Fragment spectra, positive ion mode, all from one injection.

Scan(Spectrum="S1", ChargeState="1+", Pepmass=260.1491, peaks=[(76.039, 6318, "C2H6NO2+"), (107.085, 6514, "C8H11+"), (121.101, 6201, "C9H13+"), (123.104, 3884), (142.018, 8779), (149.096, 7983, "C10H13O+"), (160.028, 10000), (167.107, 5171, "C10H15O2+ (C2H7NO3 lost)"), (219.994, 5049), (238.006, 4233)])
Annotation: Best ion formula, uncertain: C12H22NO5+. Retention time: 2.0 min.

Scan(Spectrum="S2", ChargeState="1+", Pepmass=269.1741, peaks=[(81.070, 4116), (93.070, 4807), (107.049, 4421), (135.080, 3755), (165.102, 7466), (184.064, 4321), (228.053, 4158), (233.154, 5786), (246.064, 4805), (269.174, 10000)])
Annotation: Precursor loses 2 H2O to 233.154. Low-mass fragments fit 135.080 C9H11O+, 107.049 C7H7O+, 93.070 C7H9+, 81.070 C6H9+. Retention time: 2.0 min.

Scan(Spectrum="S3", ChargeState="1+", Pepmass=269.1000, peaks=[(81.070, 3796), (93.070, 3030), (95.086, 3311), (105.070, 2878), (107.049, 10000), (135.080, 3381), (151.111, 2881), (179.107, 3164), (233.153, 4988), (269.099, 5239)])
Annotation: Low-mass fragments fit 151.111 C10H15O+, 135.080 C9H11O+, 107.049 C7H7O+, 105.070 C8H9+, 95.086 C7H11+, 93.070 C7H9+, 81.070 C6H9+. Retention time: 2.0 min.

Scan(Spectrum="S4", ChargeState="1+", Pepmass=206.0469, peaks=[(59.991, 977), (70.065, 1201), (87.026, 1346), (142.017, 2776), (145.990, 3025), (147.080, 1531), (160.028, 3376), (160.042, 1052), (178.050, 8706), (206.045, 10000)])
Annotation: Precursor loses CH2O2 to 160.042. Low-mass fragments fit 70.065 C4H8N+. Retention time: 2.0 min.

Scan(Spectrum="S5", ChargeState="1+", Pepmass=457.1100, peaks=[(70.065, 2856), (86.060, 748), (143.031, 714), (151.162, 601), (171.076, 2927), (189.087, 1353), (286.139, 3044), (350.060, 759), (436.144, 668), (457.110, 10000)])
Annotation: Low-mass fragments fit 171.076 C7H11N2O3+, 86.060 C4H8NO+, 70.065 C4H8N+. Possible markers: 70.065 (proline immonium). Retention time: 2.0 min.

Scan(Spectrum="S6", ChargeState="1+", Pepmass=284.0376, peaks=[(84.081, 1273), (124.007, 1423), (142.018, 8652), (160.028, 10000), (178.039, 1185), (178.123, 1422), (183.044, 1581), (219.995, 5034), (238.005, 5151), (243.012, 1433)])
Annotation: Not annotated. Retention time: 2.0 min.

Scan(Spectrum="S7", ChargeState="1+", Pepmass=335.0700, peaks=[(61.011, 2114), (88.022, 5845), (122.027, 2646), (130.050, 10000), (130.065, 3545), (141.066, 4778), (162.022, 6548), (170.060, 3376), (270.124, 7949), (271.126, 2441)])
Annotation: Low-mass fragments fit 141.066 C6H9N2O2+, 130.065 C9H8N+, 130.050 C5H8NO3+. Possible markers: 130.065 (indole methylene). Retention time: 2.0 min.

Scan(Spectrum="S8", ChargeState="1+", Pepmass=285.0840, peaks=[(84.081, 1348, "C5H10N+"), (142.018, 1476), (160.028, 1715), (162.055, 1119, "C9H8NO2+"), (164.070, 897, "C9H10NO2+"), (197.068, 1143, "C10H10N2NaO+ (C3H4O3 lost)"), (197.128, 872), (214.097, 803), (243.073, 1072, "C11H12N2NaO3+ (C2H2O lost)"), (285.086, 10000, "precursor")])
Annotation: C13H14N2NaO4+; most likely C13H14N2O4 as [M+Na]+. No structure assigned. This scan alone may not settle the call. Retention time: 2.0 min.
Structure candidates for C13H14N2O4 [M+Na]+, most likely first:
- 2-acetamido-3-(5-hydroxy-1H-indol-3-yl)propanoic acid, CC(=O)NC(Cc1c[nH]c2ccc(O)cc12)C(=O)O 7%
- CC(=O)NC(Cc1c[nH]c2cc(O)ccc12)C(=O)O 3%
- other 90%

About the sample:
Organism: Mus musculus
MS platform: Q Exactive
Sample metadata: extract: methanol-water (4:1); material: serum; method: C18 reverse phase, positive mode, Q Exactive; strain: C57BL/6N; treatment: control (no sleep deprivation); health: healthy
Title: ONR Primary - plasma
MassIVE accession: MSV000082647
